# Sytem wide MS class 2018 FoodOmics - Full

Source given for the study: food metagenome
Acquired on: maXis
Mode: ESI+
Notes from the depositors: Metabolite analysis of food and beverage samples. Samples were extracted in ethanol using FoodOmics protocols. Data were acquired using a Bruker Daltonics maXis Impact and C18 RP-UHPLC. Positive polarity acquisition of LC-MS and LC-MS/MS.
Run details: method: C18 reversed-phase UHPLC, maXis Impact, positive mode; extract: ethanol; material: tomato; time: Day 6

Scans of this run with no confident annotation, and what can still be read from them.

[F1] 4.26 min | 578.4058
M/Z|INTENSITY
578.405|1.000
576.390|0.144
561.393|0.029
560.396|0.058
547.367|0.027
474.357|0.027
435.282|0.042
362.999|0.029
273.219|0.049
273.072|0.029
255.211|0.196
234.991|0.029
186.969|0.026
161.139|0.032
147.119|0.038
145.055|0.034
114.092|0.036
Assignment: The ion is C33H56NO7+. This scan alone may not settle the call.

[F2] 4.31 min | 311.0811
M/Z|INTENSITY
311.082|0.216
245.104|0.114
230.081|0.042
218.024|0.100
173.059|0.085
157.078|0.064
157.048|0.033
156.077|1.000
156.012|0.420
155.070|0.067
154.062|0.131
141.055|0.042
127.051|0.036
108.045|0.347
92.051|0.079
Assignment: Likely Sulfadimethoxine, COc1cc(NS(=O)(=O)c2ccc(N)cc2)nc(OC)n1 (C12H14N4O4S, [M+H]+).
Fragment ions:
- m/z 311.082 C12H15N4O4S+ (precursor)
- m/z 245.104 C12H13N4O2+
- m/z 218.024 C6H8N3O4S+
- m/z 156.077 C6H10N3O2+
- m/z 156.012 C6H6NO2S+
- m/z 154.062 C6H8N3O2+
- m/z 108.045 C6H6NO+
Possible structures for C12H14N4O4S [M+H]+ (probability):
- Sulfadimethoxine, COc1cc(NS(=O)(=O)c2ccc(N)cc2)nc(OC)n1 0.79
- sulphamoprine, COc1cc(OC)nc(NS(=O)(=O)c2ccc(N)cc2)n1 0.09
- Sulfadoxine, COc1ncnc(NS(=O)(=O)c2ccc(N)cc2)c1OC 0.05
- none of these 0.07

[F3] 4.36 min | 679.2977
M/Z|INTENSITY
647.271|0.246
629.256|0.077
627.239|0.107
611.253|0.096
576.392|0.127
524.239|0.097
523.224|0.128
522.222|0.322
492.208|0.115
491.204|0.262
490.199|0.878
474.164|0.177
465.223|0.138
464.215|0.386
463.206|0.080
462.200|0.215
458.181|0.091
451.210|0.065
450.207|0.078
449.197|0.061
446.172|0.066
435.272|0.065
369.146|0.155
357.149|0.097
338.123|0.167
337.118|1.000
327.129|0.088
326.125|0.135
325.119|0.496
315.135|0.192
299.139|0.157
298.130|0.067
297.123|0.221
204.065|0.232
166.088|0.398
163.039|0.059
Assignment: [M+H]+ of C35H42N4O10; best candidate, uncertain: Hv-NCC-1, COC(=O)C1C(=O)c2c([nH]c(Cc3[nH]c(C=O)c(C)c3CCO)c2C)C1c1[nH]c(CC2NC(=O)C(C(O)CO)=C2C)c(C)c1CCC(=O)O. Likely class: Tetrapyrroles and derivatives.
Fragment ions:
- m/z 611.253 C34H35N4O7+
- m/z 522.222 C25H34N2O10+•
- m/z 490.199 C27H28N3O6+
- m/z 474.164 C23H26N2O9+•
- m/z 462.200 C18H30N4O10+•
- m/z 458.181 C19H28N3O10+
- m/z 369.146 C20H21N2O5+
- m/z 325.119 C18H17N2O4+
- m/z 315.135 C17H19N2O4+
- m/z 299.139 C14H21NO6+•
- m/z 298.130 C14H20NO6+
- m/z 166.088 C9H12NO2+
Possible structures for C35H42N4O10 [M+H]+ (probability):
- Hv-NCC-1, COC(=O)C1C(=O)c2c([nH]c(Cc3[nH]c(C=O)c(C)c3CCO)c2C)C1c1[nH]c(CC2NC(=O)C(C(O)CO)=C2C)c(C)c1CCC(=O)O 0.68
- none of these 0.32

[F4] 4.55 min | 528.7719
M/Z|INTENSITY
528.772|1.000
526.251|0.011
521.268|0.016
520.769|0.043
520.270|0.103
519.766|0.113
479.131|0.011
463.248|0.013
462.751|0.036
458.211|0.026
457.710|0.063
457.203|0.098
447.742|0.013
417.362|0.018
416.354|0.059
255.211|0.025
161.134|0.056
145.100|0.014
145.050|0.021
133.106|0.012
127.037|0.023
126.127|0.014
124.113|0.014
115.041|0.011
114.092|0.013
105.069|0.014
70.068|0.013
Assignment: Low-mass fragments fit 161.134 C12H17+, 124.113 C8H14N+. Formula: undetermined. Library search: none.

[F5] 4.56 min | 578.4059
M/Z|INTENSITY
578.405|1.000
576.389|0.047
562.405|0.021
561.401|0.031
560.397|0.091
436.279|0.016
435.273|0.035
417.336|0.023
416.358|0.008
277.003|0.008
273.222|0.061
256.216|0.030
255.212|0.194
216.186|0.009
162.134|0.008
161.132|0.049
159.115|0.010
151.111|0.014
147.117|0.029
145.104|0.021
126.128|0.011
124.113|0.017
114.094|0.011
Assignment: Losses from the precursor: H2O to 560.397. Low-mass fragments fit 147.117 C11H15+, 126.128 C8H16N+, 124.113 C8H14N+. Candidate ion formulas, none certain: C31H57NNaO7+ (score 0.23, explains 73%). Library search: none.

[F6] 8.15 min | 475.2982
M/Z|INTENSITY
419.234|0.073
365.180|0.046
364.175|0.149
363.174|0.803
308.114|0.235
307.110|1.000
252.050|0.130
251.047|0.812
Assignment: Tentative composition C28H44O4P+. The call may need more than this one scan.
Fragment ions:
- m/z 363.174 C20H28O4P+
- m/z 251.047 C12H12O4P+
Possible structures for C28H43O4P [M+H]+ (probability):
- bis(2,4-ditert-butylphenyl) hydrogen phosphate, CC(C)(C)c1ccc(OP(=O)(O)Oc2ccc(C(C)(C)C)cc2C(C)(C)C)c(C(C)(C)C)c1 0.22
- bis(3,5-ditert-butyl-4-hydroxyphenyl)phosphinic acid, CC(C)(C)c1cc(P(=O)(O)c2cc(C(C)(C)C)c(O)c(C(C)(C)C)c2)cc(C(C)(C)C)c1O 0.04
- CC(C)(C)c1cc(-c2cc(C(C)(C)C)cc(C(C)(C)C)c2OP(O)O)c(O)c(C(C)(C)C)c1 0.03
- bis(3,5-ditert-butylphenyl) hydrogen phosphate, CC(C)(C)c1cc(OP(=O)(O)Oc2cc(C(C)(C)C)cc(C(C)(C)C)c2)cc(C(C)(C)C)c1 0.03
- none of these 0.68

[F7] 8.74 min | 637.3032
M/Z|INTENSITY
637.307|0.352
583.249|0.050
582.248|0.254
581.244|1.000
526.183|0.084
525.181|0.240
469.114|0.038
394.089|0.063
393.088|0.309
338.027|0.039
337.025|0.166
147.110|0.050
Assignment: Tentative composition C33H51O8P2+.
Fragment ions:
- m/z 637.307 C33H51O8P2+ (precursor)
- m/z 581.244 C29H43O8P2+
- m/z 525.181 C25H35O8P2+
- m/z 393.088 C15H23O8P2+
- m/z 337.025 C11H15O8P2+
Possible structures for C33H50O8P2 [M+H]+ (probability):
- CC(C)(C)c1ccc(OP2(=O)OCC3(CO2)COP(=O)(Oc2ccc(C(C)(C)C)cc2C(C)(C)C)OC3)c(C(C)(C)C)c1 0.47
- none of these 0.53

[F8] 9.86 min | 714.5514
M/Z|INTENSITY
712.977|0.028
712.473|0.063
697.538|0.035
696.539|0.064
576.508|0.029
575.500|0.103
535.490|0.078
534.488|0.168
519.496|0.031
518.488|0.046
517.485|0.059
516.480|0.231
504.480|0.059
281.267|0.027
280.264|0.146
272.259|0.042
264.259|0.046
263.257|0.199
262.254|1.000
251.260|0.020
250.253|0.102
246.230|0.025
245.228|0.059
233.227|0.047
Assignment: Tentatively the lipid HexCer 34:2;O3 (C40H75NO9, [M+H]+).
Fragment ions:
- m/z 516.480 C34H62NO2+
- m/z 504.480 C33H62NO2+
- m/z 280.264 C18H34NO+
- m/z 272.259 C16H34NO2+
- m/z 262.254 C18H32N+
- m/z 245.228 C18H29+
- m/z 233.227 C17H29+

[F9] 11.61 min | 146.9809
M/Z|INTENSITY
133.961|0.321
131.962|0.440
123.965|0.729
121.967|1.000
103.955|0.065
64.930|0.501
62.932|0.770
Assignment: Reads as inorganic or metal-containing ion.

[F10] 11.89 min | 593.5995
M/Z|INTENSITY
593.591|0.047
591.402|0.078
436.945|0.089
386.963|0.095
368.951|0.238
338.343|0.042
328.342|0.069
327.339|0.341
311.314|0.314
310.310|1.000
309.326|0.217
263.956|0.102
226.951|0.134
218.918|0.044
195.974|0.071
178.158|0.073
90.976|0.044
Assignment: The ion is C38H77N2O2+. This scan alone may not settle the call.

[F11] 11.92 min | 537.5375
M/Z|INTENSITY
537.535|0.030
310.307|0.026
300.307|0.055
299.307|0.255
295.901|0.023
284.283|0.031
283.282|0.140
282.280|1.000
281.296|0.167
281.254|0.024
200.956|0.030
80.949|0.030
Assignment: Tentatively N-[2-(hexadecanoylamino)ethyl]hexadecanamide, CCCCCCCCCCCCCCCC(=O)NCCNC(=O)CCCCCCCCCCCCCCC or a related isomer (C34H68N2O2, [M+H]+). Likely class: Fatty Acyls.
Fragment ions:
- m/z 537.535 C34H69N2O2+ (precursor)
- m/z 299.307 C18H39N2O+
- m/z 282.280 C18H36NO+
- m/z 281.296 C18H37N2+
Possible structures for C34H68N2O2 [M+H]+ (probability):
- N-[2-(hexadecanoylamino)ethyl]hexadecanamide, CCCCCCCCCCCCCCCC(=O)NCCNC(=O)CCCCCCCCCCCCCCC 0.68
- none of these 0.32

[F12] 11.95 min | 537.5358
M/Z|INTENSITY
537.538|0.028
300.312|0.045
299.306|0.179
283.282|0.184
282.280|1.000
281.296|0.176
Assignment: Tentatively N-[2-(hexadecanoylamino)ethyl]hexadecanamide, CCCCCCCCCCCCCCCC(=O)NCCNC(=O)CCCCCCCCCCCCCCC or a related isomer (C34H68N2O2, [M+H]+).
Fragment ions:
- m/z 537.538 C34H69N2O2+ (precursor)
- m/z 299.306 C18H39N2O+
- m/z 282.280 C18H36NO+
- m/z 281.296 C18H37N2+
Possible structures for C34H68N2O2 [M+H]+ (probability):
- N-[2-(hexadecanoylamino)ethyl]hexadecanamide, CCCCCCCCCCCCCCCC(=O)NCCNC(=O)CCCCCCCCCCCCCCC 0.68
- none of these 0.32

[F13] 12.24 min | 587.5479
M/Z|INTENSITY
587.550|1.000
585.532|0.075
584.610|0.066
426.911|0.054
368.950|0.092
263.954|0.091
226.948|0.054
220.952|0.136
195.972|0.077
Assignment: Reads as inorganic or metal-containing ion.

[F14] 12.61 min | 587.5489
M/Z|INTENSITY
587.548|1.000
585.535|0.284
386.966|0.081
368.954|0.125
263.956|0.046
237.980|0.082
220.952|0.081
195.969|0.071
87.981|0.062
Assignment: Reads as inorganic or metal-containing ion.

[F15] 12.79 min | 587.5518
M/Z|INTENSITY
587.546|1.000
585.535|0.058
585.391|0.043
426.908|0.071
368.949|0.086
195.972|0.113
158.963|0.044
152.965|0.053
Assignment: Reads as inorganic or metal-containing ion.

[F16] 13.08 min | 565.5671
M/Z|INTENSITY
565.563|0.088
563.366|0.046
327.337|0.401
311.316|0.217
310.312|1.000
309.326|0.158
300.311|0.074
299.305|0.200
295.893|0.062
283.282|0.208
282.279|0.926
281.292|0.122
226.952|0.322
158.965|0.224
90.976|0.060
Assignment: Tentative composition C36H73N2O2+. The call may need more than this one scan.

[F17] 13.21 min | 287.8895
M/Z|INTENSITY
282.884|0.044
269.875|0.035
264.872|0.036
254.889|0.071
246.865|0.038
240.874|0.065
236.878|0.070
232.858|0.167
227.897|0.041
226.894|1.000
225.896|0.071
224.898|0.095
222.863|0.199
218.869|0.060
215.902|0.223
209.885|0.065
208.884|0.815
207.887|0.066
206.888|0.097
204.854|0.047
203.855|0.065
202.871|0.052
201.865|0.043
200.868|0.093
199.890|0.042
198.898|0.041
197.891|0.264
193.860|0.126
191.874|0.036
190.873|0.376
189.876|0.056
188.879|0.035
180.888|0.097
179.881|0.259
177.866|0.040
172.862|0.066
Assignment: Reads as inorganic or metal-containing ion.

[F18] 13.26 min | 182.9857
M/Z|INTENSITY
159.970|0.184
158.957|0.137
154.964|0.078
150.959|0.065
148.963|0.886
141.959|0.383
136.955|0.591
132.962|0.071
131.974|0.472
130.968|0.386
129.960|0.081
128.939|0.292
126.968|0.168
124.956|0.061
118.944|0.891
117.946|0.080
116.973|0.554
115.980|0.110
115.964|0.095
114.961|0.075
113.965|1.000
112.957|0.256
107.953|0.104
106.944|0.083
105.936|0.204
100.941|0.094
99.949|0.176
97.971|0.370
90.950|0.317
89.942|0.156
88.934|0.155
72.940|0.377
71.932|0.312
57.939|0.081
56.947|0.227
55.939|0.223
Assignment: Reads as inorganic or metal-containing ion.
